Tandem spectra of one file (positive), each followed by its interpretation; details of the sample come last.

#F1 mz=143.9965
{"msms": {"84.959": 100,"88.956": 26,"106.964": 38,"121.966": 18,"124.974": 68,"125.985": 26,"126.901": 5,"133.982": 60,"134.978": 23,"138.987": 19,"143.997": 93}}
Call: Reads as inorganic or metal-containing ion. Retention time: 6.4 min.

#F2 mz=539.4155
{"msms": {"89.060": [26, "C4H9O2+"],"133.085": [100, "C6H13O3+"],"177.111": [57, "C8H17O4+"],"221.139": [19, "C10H21O5+"],"232.131": 13,"245.894": 17,"257.242": 31,"283.173": [24, "C12H27O7+"],"301.270": 13,"371.232": [17, "C16H35O9+"],"447.276": 14,"490.318": 15,"507.494": 14,"539.414": [82, "C28H59O9+ precursor"]}}
Call: Likely formula C28H58O9 ([M+H]+, ion C28H59O9+). Class: Organooxygen compounds. Retention time: 6.6 min.
Chance of each structure for C28H58O9 [M+H]+: Octaethylene glycol monododecyl ether, CCCCCCCCCCCCOCCOCCOCCOCCOCCOCCOCCOCCO 0.49; CCCCCCOCCOCCOCCOCCOCCOCCOCCOCCOCCCCCC 0.07; CCCCCCCCCCCCC(O)COCCOCCOCCOCCOCCOCCOCCO 0.06; CCCCCCCCOCCOCCOCCOCCOCCOCCOCCOCCOCCCC 0.03; none of these 0.35

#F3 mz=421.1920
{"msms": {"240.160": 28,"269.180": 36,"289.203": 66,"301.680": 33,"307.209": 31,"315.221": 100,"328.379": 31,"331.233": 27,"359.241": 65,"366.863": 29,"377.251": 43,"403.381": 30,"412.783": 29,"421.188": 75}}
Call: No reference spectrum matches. Formula: undetermined. Retention time: 6.9 min.

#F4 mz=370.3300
{"msms": {"88.074": 7,"106.086": [38, "C4H12NO2+"],"135.120": 4,"157.082": 3,"176.032": 4,"196.977": 6,"261.076": 4,"309.283": [13, "C20H37O2+ loss of C2H7NO"],"310.285": 7,"350.859": 6,"353.298": 3,"359.251": 3,"368.719": 5,"370.330": [100, "C22H44NO3+ precursor"]}}
Call: Tentative composition C22H44NO3+. Retention time: 6.8 min.

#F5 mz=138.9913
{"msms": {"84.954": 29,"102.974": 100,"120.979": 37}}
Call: Probably not a sample metabolite as such: calcium adduct ion, CaCH7O5+. Retention time: 6.8 min.

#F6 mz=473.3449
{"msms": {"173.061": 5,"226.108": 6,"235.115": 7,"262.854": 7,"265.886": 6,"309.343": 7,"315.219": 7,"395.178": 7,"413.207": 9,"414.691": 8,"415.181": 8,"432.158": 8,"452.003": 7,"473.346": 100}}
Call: Tentative composition C24H50NaO7+. Another ion of the same compound would help confirm this. Retention time: 6.7 min.

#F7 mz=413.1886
{"msms": {"253.182": [23, "C15H25O3+"],"270.184": [14, "C18H24NO+"],"271.192": 25,"287.189": 16,"297.210": 22,"315.222": 35,"316.219": 12,"333.229": [16, "C23H29N2+ loss of SO3"],"377.179": 16,"377.204": 18,"395.177": [100, "C23H27N2O2S+ loss of H2O"],"396.182": 14,"397.174": 21,"413.193": [97, "C23H29N2O3S+ precursor"]}}
Call: Tentatively Cinalukast, CCC(CC)(CC(=O)Nc1cccc(C=Cc2nc(C3CCC3)cs2)c1)C(=O)O (C23H28N2O3S, [M+H]+). Retention time: 6.7 min.
Chance of each structure for C23H28N2O3S [M+H]+: Cinalukast, CCC(CC)(CC(=O)Nc1cccc(C=Cc2nc(C3CCC3)cs2)c1)C(=O)O 0.61; none of these 0.39

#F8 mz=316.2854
{"msms": {"88.076": [16, "C4H10NO+"],"89.071": 4,"106.086": [66, "C4H12NO2+"],"188.920": 4,"212.924": 4,"255.233": [17, "C16H31O2+ loss of C2H7NO"],"256.233": 5,"277.157": 5,"298.272": [5, "C18H36NO2+ loss of H2O"],"299.283": 5,"299.909": 5,"305.878": 4,"308.904": 5,"316.285": [100, "C18H38NO3+ precursor"]}}
Call: Tentative composition C18H38NO3+. This scan alone may not settle the call. Retention time: 5.9 min.
Chance of each structure for C18H37NO3 [M+H]+: N,N-bis(2-hydroxyethyl)tetradecanamide, CCCCCCCCCCCCCC(=O)N(CCO)CCO 0.22; none of these 0.78

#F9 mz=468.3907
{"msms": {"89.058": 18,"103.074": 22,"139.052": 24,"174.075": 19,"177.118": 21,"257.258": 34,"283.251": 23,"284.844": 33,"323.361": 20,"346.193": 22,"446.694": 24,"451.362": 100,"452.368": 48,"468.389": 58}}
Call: Composition C24H54NO7+; not identified further. This scan alone may not settle the call. Retention time: 6.7 min.

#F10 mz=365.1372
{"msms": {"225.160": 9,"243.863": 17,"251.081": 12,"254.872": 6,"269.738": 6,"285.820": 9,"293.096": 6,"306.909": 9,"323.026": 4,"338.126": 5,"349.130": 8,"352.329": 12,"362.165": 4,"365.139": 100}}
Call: Composition C20H22NaO5+; not identified further. Another ion of the same compound would help confirm this. Retention time: 5.9 min.

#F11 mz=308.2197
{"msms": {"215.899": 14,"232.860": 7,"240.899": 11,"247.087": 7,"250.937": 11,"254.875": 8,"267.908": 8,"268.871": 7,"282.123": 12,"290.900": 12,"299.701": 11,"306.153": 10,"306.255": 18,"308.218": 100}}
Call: Composition C16H31NNaO3+; not identified further. Another ion of the same compound would help confirm this. Retention time: 5.8 min.

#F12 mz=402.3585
{"msms": {"151.096": [11, "C6H15O4+"],"283.262": [100, "C18H35O2+"],"284.265": 19,"320.288": 17,"400.337": 11,"402.358": [95, "C23H48NO4+ precursor"]}}
Call: [M]+ of C23H48NO4; a weak lead is 2-hexadecanoyloxyethyl-bis(2-hydroxyethyl)-methylazanium, CCCCCCCCCCCCCCCC(=O)OCC[N+](C)(CCO)CCO or something close to it. This scan alone may not settle the call. Retention time: 6.1 min.
Chance of each structure: 2-hexadecanoyloxyethyl-bis(2-hydroxyethyl)-methylazanium, CCCCCCCCCCCCCCCC(=O)OCC[N+](C)(CCO)CCO as [M]+ 0.64; 2-[2-[2-(methylamino)ethoxy]ethoxy]ethyl hexadecanoate, CCCCCCCCCCCCCCCC(=O)OCCOCCOCCNC as [M+H]+ 0.03; none of these 0.33

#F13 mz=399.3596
{"msms": {"232.937": 5,"296.294": [100, "C19H38NO+"],"297.299": 32,"298.298": 8,"343.830": 4,"355.143": 5,"399.360": [19, "C23H47N2O3+ precursor"]}}
Call: Likely pendecamaine, CCCCCCCCCCCCCCCC(=O)NCCC[N+](C)(C)CC(=O)[O-] or a close isomer (C23H46N2O3, [M+H]+). This scan alone may not settle the call. Retention time: 5.9 min.
Chance of each structure for C23H46N2O3 [M+H]+: pendecamaine, CCCCCCCCCCCCCCCC(=O)NCCC[N+](C)(C)CC(=O)[O-] 0.76; none of these 0.24

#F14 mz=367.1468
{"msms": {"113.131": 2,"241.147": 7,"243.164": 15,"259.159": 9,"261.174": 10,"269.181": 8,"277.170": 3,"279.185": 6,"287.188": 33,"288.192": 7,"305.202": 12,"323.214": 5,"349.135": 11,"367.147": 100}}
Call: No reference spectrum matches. Formula: undetermined. Neutral losses: H2O to 349.135, SO3 to 287.188. Retention time: 5.8 min.

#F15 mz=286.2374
{"msms": {"104.070": [75, "C4H10NO2+"],"183.170": 3,"227.904": 3,"268.226": [13, "C16H30NO2+ loss of H2O"],"286.238": [100, "C16H32NO3+ precursor"]}}
Call: Likely formula C16H31NO3 ([M+H]+, ion C16H32NO3+). This scan alone may not settle the call. Retention time: 5.8 min.
Chance of each structure for C16H31NO3 [M+H]+: 3-[dodecanoyl(methyl)amino]propanoic acid, CCCCCCCCCCCC(=O)N(C)CCC(=O)O 0.13; 3-(dodecanoylamino)-2-methylpropanoic acid, CCCCCCCCCCCC(=O)NCC(C)C(=O)O 0.08; none of these 0.79

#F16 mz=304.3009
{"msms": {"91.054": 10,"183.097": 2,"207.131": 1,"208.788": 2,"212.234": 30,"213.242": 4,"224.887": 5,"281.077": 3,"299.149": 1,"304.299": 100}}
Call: Composition C21H38N+; not identified further. This scan alone may not settle the call. Retention time: 5.7 min.

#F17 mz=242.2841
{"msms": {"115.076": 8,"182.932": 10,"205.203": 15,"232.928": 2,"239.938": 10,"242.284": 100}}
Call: Tentative composition C16H36N+. Retention time: 5.9 min.

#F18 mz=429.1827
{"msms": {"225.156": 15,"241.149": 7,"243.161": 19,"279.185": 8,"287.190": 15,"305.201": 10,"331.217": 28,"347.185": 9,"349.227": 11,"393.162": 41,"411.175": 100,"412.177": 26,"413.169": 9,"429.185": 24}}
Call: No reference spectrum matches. Formula candidates: C23H29N2O4S+ (score 0.12, explains 87%). Neutral losses: H2O to 411.175, 2 H2O to 393.162, SO3 to 349.227. Retention time: 6.0 min.

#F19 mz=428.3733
{"msms": {"309.280": [100, "C20H37O2+"],"310.282": 21,"311.289": 4,"428.372": [88, "C25H50NO4+ precursor"]}}
Call: Composition C25H50NO4+; not identified further. This scan alone may not settle the call. Retention time: 6.2 min.

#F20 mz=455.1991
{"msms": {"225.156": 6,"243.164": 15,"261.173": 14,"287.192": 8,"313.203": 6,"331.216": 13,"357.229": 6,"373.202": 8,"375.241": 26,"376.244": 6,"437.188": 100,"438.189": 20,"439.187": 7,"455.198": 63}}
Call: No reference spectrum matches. Formula candidates: C25H31N2O4S+ (score 0.19, explains 85%); C18H36N2O7PS+ (score 0.15, explains 89%). Neutral losses: H2O to 437.188, SO3 to 375.241. Retention time: 6.1 min.

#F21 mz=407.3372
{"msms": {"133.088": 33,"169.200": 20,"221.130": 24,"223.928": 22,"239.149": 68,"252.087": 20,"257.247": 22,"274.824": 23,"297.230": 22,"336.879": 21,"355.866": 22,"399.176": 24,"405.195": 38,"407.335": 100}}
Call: Tentative composition C22H47O6+. This scan alone may not settle the call. Much of the strong signal is not assigned to this ion. Retention time: 6.7 min.

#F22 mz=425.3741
{"msms": {"133.055": 5,"177.036": 5,"195.045": 5,"213.036": 5,"320.894": 5,"321.832": 8,"322.311": [100, "C21H40NO+"],"323.315": 17,"328.848": 5,"374.389": 6,"382.927": 6,"394.163": 7,"412.168": 6,"425.371": [15, "C25H49N2O3+ precursor"]}}
Call: Tentative composition C25H49N2O3+. Retention time: 6.1 min.
Chance of each structure: CCCCCCCCC=CCCCCCCCC(=O)NCCC[N+](C)(C)CC(=O)[O-] as [M+H]+ 0.44; CCCCCCCCC=CCCCCCCCC(=O)NCCC[N+](C)(C)CC(=O)O as [M]+ 0.06; none of these 0.50

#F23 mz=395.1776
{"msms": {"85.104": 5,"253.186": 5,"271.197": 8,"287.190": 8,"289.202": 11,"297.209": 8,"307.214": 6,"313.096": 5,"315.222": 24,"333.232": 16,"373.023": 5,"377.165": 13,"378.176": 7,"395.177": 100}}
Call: Tentative composition C23H27N2O2S+. Another ion of the same compound would help confirm this. Retention time: 6.7 min.

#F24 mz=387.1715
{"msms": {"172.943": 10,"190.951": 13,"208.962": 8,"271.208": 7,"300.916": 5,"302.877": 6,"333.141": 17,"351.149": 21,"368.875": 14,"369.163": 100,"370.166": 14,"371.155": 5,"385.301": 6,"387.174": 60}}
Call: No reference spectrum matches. Formula: undetermined. Neutral losses: H2O to 369.163, 2 H2O to 351.149, 3 H2O to 333.141. Retention time: 6.2 min.

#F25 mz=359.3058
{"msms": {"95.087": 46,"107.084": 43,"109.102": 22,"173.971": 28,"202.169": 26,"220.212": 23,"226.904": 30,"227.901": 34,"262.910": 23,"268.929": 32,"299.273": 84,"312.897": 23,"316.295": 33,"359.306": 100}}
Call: Composition C23H39N2O+; not identified further. This scan alone may not settle the call. Retention time: 6.8 min.

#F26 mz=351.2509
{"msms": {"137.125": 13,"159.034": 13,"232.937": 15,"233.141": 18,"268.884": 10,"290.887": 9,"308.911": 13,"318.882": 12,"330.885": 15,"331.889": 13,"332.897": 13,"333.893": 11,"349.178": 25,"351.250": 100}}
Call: Composition C19H36NaO4+; not identified further. Another ion of the same compound would help confirm this. Much of the strong signal is not assigned to this ion. Retention time: 6.8 min.

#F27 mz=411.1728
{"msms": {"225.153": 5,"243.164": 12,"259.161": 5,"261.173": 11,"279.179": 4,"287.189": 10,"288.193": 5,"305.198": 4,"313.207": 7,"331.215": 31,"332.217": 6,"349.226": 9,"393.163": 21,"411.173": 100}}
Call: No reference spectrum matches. Formula candidates: C17H33O7P2+ (score 0.11, explains 82%). Neutral losses: H2O to 393.163, SO3 to 331.215. Retention time: 6.0 min.

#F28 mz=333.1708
{"msms": {"89.057": 9,"161.068": 7,"213.120": 6,"219.160": [9, "C11H23O4+"],"253.214": [100, "C14H30NaO2+ loss of SO3"],"254.212": 11,"258.902": 6,"262.906": 12,"300.894": 8,"309.889": 7,"310.152": 8,"323.180": 7,"325.882": 9,"331.353": 7}}
Call: [M+Na]+ of C14H30O5S; a weak lead is C12-ae1s (tentative), CCCCCCCCCCCCOCCOS(=O)(=O)O or something close to it. This scan alone may not settle the call. Retention time: 5.8 min.
Chance of each structure for C14H30O5S [M+Na]+: C12-ae1s (tentative), CCCCCCCCCCCCOCCOS(=O)(=O)O 0.59; none of these 0.41

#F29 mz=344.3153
{"msms": {"88.077": [16, "C4H10NO+"],"101.125": 7,"106.086": [67, "C4H12NO2+"],"107.086": [7, "C8H11+"],"230.933": 5,"270.876": 5,"272.153": 7,"314.940": 5,"326.304": [11, "C20H40NO2+ loss of H2O"],"334.031": 5,"337.394": 6,"337.892": 5,"342.277": 40,"344.315": [100, "C20H42NO3+ precursor"]}}
Call: Likely formula C20H41NO3 ([M+H]+, ion C20H42NO3+). Retention time: 6.7 min.
Chance of each structure for C20H41NO3 [M+H]+: N,N-bis(2-hydroxyethyl)hexadecanamide, CCCCCCCCCCCCCCCC(=O)N(CCO)CCO 0.17; none of these 0.83

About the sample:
Source: Homo sapiens
MS platform: maXis
Clinical group: healthy
Method: C18 reverse phase, ESI positive, maXis
Material: facial skin swab
Extract: ethanol-water 1:1
Data set: Shiseido skin samples
